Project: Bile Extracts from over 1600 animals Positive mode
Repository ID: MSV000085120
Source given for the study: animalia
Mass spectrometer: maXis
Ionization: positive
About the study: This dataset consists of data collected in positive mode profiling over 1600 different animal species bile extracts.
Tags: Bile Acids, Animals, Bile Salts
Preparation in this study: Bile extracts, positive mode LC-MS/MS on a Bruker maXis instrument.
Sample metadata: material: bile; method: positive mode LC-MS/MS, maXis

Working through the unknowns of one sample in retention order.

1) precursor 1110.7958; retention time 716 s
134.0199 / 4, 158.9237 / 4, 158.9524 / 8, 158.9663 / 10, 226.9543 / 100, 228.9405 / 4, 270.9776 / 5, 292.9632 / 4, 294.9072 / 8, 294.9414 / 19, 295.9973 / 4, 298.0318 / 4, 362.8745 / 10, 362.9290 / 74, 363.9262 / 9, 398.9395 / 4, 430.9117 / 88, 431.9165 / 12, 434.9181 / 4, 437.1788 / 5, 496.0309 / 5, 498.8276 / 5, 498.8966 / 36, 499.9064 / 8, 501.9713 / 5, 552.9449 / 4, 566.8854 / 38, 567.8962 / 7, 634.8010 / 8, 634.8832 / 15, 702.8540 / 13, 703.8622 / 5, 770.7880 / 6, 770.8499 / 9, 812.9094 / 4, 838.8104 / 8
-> Likely salt cluster ion: C16H12O28F6Na15+.

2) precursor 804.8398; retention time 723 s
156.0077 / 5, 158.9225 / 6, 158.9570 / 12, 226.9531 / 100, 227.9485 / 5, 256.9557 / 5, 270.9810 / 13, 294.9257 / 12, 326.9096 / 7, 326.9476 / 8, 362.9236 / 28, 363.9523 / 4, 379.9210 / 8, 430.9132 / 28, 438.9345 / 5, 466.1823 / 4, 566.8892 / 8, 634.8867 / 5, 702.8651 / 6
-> Likely salt cluster ion: C11H9O19F6Na9K+. A better scan would help confirm this.

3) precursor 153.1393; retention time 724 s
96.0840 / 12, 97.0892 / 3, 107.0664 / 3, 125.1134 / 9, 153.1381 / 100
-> Ion formula probably C9H17N2+.

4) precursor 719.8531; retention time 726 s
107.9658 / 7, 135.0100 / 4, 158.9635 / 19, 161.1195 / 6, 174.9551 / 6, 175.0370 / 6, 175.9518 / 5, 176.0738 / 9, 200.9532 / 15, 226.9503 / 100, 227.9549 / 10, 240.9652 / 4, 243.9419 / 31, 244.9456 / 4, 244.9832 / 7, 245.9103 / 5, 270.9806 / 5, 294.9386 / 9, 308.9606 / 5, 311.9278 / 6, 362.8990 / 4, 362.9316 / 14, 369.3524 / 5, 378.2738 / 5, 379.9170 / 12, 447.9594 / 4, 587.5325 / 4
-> Likely salt cluster ion: C9H9NO21Na11+. A better scan would help confirm this.

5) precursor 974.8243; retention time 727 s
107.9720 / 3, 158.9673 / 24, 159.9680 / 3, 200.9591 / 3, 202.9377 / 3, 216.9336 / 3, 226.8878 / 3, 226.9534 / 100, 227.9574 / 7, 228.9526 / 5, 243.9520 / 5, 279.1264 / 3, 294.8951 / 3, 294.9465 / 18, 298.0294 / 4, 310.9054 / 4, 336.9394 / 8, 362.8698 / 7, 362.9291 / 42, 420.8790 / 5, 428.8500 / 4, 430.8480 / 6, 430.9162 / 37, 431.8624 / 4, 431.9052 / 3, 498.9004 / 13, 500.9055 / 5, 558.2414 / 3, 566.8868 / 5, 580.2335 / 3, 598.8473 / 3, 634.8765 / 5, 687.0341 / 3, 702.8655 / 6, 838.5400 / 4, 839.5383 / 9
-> Ion formula probably C63H108NO6+. A better scan would help confirm this. Much of the strong signal is not assigned to this ion.

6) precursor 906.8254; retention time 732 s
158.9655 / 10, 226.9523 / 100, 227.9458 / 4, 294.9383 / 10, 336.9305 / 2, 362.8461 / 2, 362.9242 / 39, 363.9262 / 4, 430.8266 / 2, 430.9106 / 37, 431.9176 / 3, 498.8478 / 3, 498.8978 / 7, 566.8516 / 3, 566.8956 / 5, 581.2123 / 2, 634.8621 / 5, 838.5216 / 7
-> Likely salt cluster ion: C13H13O26Na14+.

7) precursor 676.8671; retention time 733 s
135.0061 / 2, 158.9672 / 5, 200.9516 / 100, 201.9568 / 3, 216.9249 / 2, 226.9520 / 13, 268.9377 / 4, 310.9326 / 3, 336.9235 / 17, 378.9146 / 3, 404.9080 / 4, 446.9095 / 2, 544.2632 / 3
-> Reads as inorganic or metal-containing ion.

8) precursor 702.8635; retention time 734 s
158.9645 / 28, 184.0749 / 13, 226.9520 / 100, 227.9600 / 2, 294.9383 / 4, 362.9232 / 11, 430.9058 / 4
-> Likely salt cluster ion: C7H14O21P2Na9+. A better scan would help confirm this.

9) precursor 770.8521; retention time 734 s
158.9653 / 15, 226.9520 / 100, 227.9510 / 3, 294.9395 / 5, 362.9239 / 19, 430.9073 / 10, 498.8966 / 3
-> Likely salt cluster ion: C11H7O18F6Na10+. A better scan would help confirm this.

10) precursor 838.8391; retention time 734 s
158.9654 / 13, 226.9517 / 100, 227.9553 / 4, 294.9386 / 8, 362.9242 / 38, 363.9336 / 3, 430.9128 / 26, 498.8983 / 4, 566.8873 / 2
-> Likely salt cluster ion: C12H8O20F6Na11+.
